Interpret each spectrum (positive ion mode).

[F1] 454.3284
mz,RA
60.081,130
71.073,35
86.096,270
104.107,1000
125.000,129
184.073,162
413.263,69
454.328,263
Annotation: Likely the lipid LPC O-14:0 (C22H48NO6P, [M+H]+). (p = 0.81). It comes off at 403 s.
Fragment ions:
  454.328 = precursor
  184.073 = C5H15NO4P+
  125.000 = C2H6O4P+
  104.107 = C5H14NO+
  86.096 = C5H12N+
  60.081 = C3H10N+

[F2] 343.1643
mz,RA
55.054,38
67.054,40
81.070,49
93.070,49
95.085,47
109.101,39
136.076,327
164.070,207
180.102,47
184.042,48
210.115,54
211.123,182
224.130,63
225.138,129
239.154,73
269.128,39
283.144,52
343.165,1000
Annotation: Tentative composition C19H23N2O4+. May be an in-source fragment. (p = 0.87). It comes off at 288 s.
Fragment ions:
  343.165 = precursor
  283.144 = C17H19N2O2+
  269.128 = C16H17N2O2+
  239.154 = C16H19N2+
  225.138 = C15H17N2+
  224.130 = C15H16N2+•
  211.123 = C14H15N2+
  210.115 = C14H14N2+•
  180.102 = C10H14NO2+
  164.070 = C9H10NO2+
  136.076 = C8H10NO+
  109.101 = C8H13+
  95.085 = C7H11+
  93.070 = C7H9+
  81.070 = C6H9+
  67.054 = C5H7+
  55.054 = C4H7+

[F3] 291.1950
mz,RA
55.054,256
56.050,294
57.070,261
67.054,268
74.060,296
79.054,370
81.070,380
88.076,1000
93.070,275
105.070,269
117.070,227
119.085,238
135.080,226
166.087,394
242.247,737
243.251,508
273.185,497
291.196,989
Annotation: Tentative composition C18H27O3+. (p = 0.78). It comes off at 340 s.
Fragment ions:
  291.196 = precursor
  273.185 = C18H25O2+
  135.080 = C9H11O+
  119.085 = C9H11+
  117.070 = C9H9+
  105.070 = C8H9+
  93.070 = C7H9+
  81.070 = C6H9+
  79.054 = C6H7+
  67.054 = C5H7+
  57.070 = C4H9+
  55.054 = C4H7+

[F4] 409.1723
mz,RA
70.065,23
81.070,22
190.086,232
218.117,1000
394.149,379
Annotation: No annotation. It comes off at 306 s.

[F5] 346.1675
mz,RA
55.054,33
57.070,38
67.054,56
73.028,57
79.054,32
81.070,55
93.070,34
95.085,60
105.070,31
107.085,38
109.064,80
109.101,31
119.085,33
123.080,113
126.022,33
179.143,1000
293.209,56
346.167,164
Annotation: Tentative composition C16H28NO5S+. A better scan would help confirm this. (p = 0.89). It comes off at 358 s.
Fragment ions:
  346.167 = precursor
  179.143 = C12H19O+
  123.080 = C8H11O+
  109.064 = C7H9O+
  95.085 = C7H11+
  81.070 = C6H9+
  73.028 = C3H5O2+
  67.054 = C5H7+

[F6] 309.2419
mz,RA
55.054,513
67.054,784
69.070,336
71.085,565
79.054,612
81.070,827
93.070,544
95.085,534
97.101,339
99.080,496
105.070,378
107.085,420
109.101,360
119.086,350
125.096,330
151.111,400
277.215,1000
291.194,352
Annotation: Tentatively the lipid FA 18:3;O methyl ester (C19H32O3, [M+H]+). (p = 0.63). It comes off at 359 s.
Fragment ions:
  277.215 = C18H29O2+
  151.111 = C10H15O+
  125.096 = C8H13O+
  119.086 = C9H11+
  109.101 = C8H13+
  107.085 = C8H11+
  105.070 = C8H9+
  99.080 = C6H11O+
  97.101 = C7H13+
  95.085 = C7H11+
  93.070 = C7H9+
  81.070 = C6H9+
  79.054 = C6H7+
  71.085 = C5H11+
  69.070 = C5H9+
  67.054 = C5H7+
  55.054 = C4H7+

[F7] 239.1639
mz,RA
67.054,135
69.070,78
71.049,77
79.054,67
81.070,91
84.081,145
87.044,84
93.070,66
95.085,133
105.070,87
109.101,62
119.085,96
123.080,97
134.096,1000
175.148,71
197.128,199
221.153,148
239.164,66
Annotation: Mass differences fit H2O to 221.153. Fragments with one fitting formula: 123.080 C8H11O+, 119.085 C9H11+, 109.101 C8H13+, 105.070 C8H9+, 95.085 C7H11+, 93.070 C7H9+, 87.044 C4H7O2+, 81.070 C6H9+, 79.054 C6H7+, 71.049 C4H7O+, 69.070 C5H9+, 67.054 C5H7+. It comes off at 286 s.

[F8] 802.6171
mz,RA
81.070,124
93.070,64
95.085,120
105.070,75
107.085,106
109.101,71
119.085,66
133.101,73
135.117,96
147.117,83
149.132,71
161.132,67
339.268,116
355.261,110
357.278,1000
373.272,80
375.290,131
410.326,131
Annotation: Fragments with one fitting formula: 161.132 C12H17+, 149.132 C11H17+, 147.117 C11H15+, 135.117 C10H15+, 133.101 C10H13+, 119.085 C9H11+, 109.101 C8H13+, 107.085 C8H11+, 105.070 C8H9+, 95.085 C7H11+, 93.070 C7H9+, 81.070 C6H9+. It comes off at 390 s.

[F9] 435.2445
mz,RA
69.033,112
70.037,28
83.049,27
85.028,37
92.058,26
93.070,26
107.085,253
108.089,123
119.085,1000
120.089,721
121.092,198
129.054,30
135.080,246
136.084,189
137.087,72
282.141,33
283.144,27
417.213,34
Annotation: Fragments with one fitting formula: 135.080 C9H11O+, 119.085 C9H11+, 107.085 C8H11+, 69.033 C4H5O+. Formula candidates: C18H35N4O8+ (score 0.10, explains 76%). It comes off at 376 s.

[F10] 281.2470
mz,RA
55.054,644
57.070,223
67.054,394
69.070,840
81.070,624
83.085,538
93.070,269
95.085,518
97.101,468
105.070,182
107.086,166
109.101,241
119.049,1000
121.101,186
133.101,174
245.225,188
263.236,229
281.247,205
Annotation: The ion is C18H33O2+. Class: Fatty Acyls. (p = 1.00). It comes off at 354 s.
Fragment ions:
  281.247 = precursor
  263.236 = C18H31O+
  245.225 = C18H29+
  133.101 = C10H13+
  121.101 = C9H13+
  109.101 = C8H13+
  107.086 = C8H11+
  105.070 = C8H9+
  97.101 = C7H13+
  95.085 = C7H11+
  93.070 = C7H9+
  83.085 = C6H11+
  81.070 = C6H9+
  69.070 = C5H9+
  67.054 = C5H7+
  57.070 = C4H9+
  55.054 = C4H7+

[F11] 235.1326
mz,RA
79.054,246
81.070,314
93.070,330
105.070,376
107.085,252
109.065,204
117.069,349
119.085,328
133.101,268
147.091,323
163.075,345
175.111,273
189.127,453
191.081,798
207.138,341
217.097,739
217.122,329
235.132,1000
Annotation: Mass differences fit H2O to 217.122, CO to 207.138, CH2O2 to 189.127, C2H4O2 to 175.111. Fragments with one fitting formula: 133.101 C10H13+, 119.085 C9H11+, 117.069 C9H9+, 109.065 C7H9O+, 107.085 C8H11+, 105.070 C8H9+, 93.070 C7H9+, 81.070 C6H9+, 79.054 C6H7+. It comes off at 283 s.

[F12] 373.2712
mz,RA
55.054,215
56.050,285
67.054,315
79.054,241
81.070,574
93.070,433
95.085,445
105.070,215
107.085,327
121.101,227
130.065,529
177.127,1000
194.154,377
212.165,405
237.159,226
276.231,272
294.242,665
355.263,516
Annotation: Fragments with one fitting formula: 130.065 C9H8N+, 121.101 C9H13+, 107.085 C8H11+, 105.070 C8H9+, 95.085 C7H11+, 93.070 C7H9+, 81.070 C6H9+, 79.054 C6H7+, 67.054 C5H7+, 56.050 C3H6N+, 55.054 C4H7+. It comes off at 309 s.

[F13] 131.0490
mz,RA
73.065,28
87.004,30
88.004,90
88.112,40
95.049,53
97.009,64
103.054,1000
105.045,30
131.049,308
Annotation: Tentatively Cinnamic acid, O=C(O)C=Cc1ccccc1 (C9H8O2, [M+H-H2O]+). A better scan would help confirm this. (p = 0.70). It comes off at 288 s.
Structure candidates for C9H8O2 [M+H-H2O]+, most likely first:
  0.70 Cinnamic acid, O=C(O)C=Cc1ccccc1
  0.30 other
Fragment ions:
  131.049 = precursor
  103.054 = C8H7+

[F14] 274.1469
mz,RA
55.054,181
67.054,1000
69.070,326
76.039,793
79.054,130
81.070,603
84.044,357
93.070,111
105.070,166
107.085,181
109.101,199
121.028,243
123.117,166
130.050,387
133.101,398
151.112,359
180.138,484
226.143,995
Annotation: C13H24NO3S+; most likely C13H23NO3S as [M+H]+. No structure assigned. (p = 0.77). It comes off at 312 s.
Structure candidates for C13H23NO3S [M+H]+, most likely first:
  0.15 CSCCCCCCCC=CC(=O)NCC(=O)O (in silico)
  0.85 other
Fragment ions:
  226.143 = C12H20NO3+
  180.138 = C11H18NO+
  151.112 = C10H15O+
  133.101 = C10H13+
  130.050 = C5H8NO3+
  123.117 = C9H15+
  121.028 = C7H5O2+
  109.101 = C8H13+
  107.085 = C8H11+
  105.070 = C8H9+
  93.070 = C7H9+
  84.044 = C4H6NO+
  81.070 = C6H9+
  79.054 = C6H7+
  76.039 = C2H6NO2+
  69.070 = C5H9+
  67.054 = C5H7+
  55.054 = C4H7+

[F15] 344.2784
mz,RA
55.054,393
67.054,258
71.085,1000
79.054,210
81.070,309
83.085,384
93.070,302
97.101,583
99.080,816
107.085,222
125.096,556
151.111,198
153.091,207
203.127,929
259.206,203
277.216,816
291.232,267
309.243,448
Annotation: C19H38NO4+; most likely C19H34O4 as [M+NH4]+. No structure assigned. Class: Fatty Acyls. (p = 0.89). It comes off at 409 s.
Fragment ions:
  309.243 = C19H33O3+
  291.232 = C19H31O2+
  277.216 = C18H29O2+
  259.206 = C18H27O+
  203.127 = C10H19O4+
  153.091 = C9H13O2+
  151.111 = C10H15O+
  125.096 = C8H13O+
  107.085 = C8H11+
  99.080 = C6H11O+
  97.101 = C7H13+
  93.070 = C7H9+
  83.085 = C6H11+
  81.070 = C6H9+
  79.054 = C6H7+
  71.085 = C5H11+
  67.054 = C5H7+
  55.054 = C4H7+

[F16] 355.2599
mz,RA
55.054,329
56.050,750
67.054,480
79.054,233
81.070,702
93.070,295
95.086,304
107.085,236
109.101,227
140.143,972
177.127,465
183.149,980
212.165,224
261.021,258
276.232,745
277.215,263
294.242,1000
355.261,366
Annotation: Fragments with one fitting formula: 140.143 C9H18N+, 109.101 C8H13+, 107.085 C8H11+, 95.086 C7H11+, 93.070 C7H9+, 81.070 C6H9+, 79.054 C6H7+, 67.054 C5H7+, 56.050 C3H6N+, 55.054 C4H7+. It comes off at 312 s.

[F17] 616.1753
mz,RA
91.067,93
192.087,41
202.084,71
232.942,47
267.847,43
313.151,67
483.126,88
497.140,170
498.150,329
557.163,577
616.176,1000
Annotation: Formula candidates: C24H36NNaO14P+ (score 0.23, explains 94%). It comes off at 345 s.

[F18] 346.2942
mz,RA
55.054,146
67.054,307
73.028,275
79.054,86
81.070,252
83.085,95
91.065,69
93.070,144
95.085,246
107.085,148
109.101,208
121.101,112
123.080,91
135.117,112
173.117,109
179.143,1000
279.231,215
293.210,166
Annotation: Tentative composition C19H40NO4+. A better scan would help confirm this. (p = 0.73). It comes off at 362 s.
Fragment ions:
  279.231 = C18H31O2+
  179.143 = C12H19O+
  173.117 = C9H17O3+
  135.117 = C10H15+
  123.080 = C8H11O+
  121.101 = C9H13+
  109.101 = C8H13+
  107.085 = C8H11+
  95.085 = C7H11+
  93.070 = C7H9+
  83.085 = C6H11+
  81.070 = C6H9+
  79.054 = C6H7+
  73.028 = C3H5O2+
  67.054 = C5H7+
  55.054 = C4H7+

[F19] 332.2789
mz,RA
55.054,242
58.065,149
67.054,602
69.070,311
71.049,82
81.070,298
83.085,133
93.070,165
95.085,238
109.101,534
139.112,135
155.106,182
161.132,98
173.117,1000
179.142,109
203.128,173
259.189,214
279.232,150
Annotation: C18H38NO4+; most likely C18H34O4 as [M+NH4]+. No structure assigned. Class: Fatty Acyls. (p = 0.83). It comes off at 358 s.
Fragment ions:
  279.232 = C18H31O2+
  259.189 = C14H27O4+
  203.128 = C10H19O4+
  179.142 = C12H19O+
  173.117 = C9H17O3+
  161.132 = C12H17+
  155.106 = C9H15O2+
  139.112 = C9H15O+
  109.101 = C8H13+
  95.085 = C7H11+
  93.070 = C7H9+
  83.085 = C6H11+
  81.070 = C6H9+
  71.049 = C4H7O+
  69.070 = C5H9+
  67.054 = C5H7+
  55.054 = C4H7+

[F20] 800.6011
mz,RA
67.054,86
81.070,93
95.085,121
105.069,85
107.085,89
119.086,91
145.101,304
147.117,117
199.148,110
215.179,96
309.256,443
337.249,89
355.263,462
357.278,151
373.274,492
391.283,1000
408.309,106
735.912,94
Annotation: Fragments with one fitting formula: 147.117 C11H15+, 145.101 C11H13+, 119.086 C9H11+, 107.085 C8H11+, 105.069 C8H9+, 95.085 C7H11+, 81.070 C6H9+, 67.054 C5H7+. It comes off at 390 s.

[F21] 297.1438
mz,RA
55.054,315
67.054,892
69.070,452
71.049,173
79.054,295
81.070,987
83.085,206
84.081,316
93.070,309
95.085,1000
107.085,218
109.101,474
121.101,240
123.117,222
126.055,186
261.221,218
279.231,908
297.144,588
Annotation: C14H21N2O5+; most likely C14H20N2O5 as [M+H]+. No structure assigned. Class: Carboxylic acids and derivatives. A better scan would help confirm this. (p = 0.84). It comes off at 390 s.
Structure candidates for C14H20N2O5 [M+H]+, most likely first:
  0.08 CC(=O)NC(CCCCn1cc(O)c(=O)cc1C)C(=O)O (in silico)
  0.05 CC(=O)NC(CCCCn1ccc(=O)c(O)c1C)C(=O)O (in silico)
  0.87 other
Fragment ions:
  297.144 = precursor
  126.055 = C6H8NO2+
  123.117 = C9H15+
  121.101 = C9H13+
  109.101 = C8H13+
  107.085 = C8H11+
  95.085 = C7H11+
  93.070 = C7H9+
  84.081 = C5H10N+
  83.085 = C6H11+
  81.070 = C6H9+
  79.054 = C6H7+
  71.049 = C4H7O+
  69.070 = C5H9+
  67.054 = C5H7+
  55.054 = C4H7+

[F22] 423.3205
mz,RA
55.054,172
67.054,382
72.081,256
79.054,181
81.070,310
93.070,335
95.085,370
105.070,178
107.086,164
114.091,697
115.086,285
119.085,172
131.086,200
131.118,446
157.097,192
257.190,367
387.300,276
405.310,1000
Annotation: C24H43N2O4+; most likely C24H42N2O4 as [M+H]+. No structure assigned. A better scan would help confirm this. (p = 0.82). It comes off at 348 s.
Fragment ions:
  405.310 = C24H41N2O3+
  387.300 = C24H39N2O2+
  157.097 = C7H13N2O2+
  131.118 = C6H15N2O+
  131.086 = C10H11+
  119.085 = C9H11+
  115.086 = C5H11N2O+
  114.091 = C6H12NO+
  107.086 = C8H11+
  105.070 = C8H9+
  95.085 = C7H11+
  93.070 = C7H9+
  81.070 = C6H9+
  79.054 = C6H7+
  72.081 = C4H10N+
  67.054 = C5H7+
  55.054 = C4H7+

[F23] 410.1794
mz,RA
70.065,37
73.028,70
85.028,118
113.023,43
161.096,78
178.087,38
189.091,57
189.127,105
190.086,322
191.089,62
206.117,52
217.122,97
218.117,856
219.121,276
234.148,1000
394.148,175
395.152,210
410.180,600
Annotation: Tentative composition C20H28NO8+. (p = 0.73). It comes off at 306 s.
Fragment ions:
  410.180 = precursor
  394.148 = C19H24NO8+
  234.148 = C14H20NO2+
  218.117 = C13H16NO2+
  217.122 = C14H17O2+
  206.117 = C12H16NO2+
  190.086 = C11H12NO2+
  189.127 = C13H17O+
  189.091 = C12H13O2+
  161.096 = C11H13O+
  113.023 = C5H5O3+
  85.028 = C4H5O2+
  73.028 = C3H5O2+

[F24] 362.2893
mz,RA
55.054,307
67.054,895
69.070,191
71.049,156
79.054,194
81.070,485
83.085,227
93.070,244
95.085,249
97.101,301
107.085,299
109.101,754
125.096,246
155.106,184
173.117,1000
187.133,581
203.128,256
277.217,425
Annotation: C19H40NO5+; most likely C19H36O5 as [M+NH4]+. No structure assigned. Class: Fatty Acyls. (p = 0.98). It comes off at 358 s.
Fragment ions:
  277.217 = C18H29O2+
  203.128 = C10H19O4+
  187.133 = C10H19O3+
  173.117 = C9H17O3+
  155.106 = C9H15O2+
  125.096 = C8H13O+
  109.101 = C8H13+
  107.085 = C8H11+
  97.101 = C7H13+
  95.085 = C7H11+
  93.070 = C7H9+
  83.085 = C6H11+
  81.070 = C6H9+
  79.054 = C6H7+
  71.049 = C4H7O+
  69.070 = C5H9+
  67.054 = C5H7+
  55.054 = C4H7+

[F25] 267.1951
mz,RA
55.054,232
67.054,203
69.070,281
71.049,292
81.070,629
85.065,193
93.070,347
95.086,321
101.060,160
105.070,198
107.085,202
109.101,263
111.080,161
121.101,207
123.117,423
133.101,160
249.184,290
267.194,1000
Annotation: C16H27O3+; most likely C16H26O3 as [M+H]+. No structure assigned. (p = 0.82). It comes off at 300 s.
Fragment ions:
  267.194 = precursor
  249.184 = C16H25O2+
  133.101 = C10H13+
  123.117 = C9H15+
  121.101 = C9H13+
  111.080 = C7H11O+
  109.101 = C8H13+
  107.085 = C8H11+
  105.070 = C8H9+
  101.060 = C5H9O2+
  95.086 = C7H11+
  93.070 = C7H9+
  85.065 = C5H9O+
  81.070 = C6H9+
  71.049 = C4H7O+
  69.070 = C5H9+
  67.054 = C5H7+
  55.054 = C4H7+

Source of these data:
Sample origin: Mus musculus
Instrument: Q Exactive
Sample: extract: 70% methanol; material: feces; genotype: heterozygous Baat knockout
Data set: BAAT knockout mouse metabolome
Accession: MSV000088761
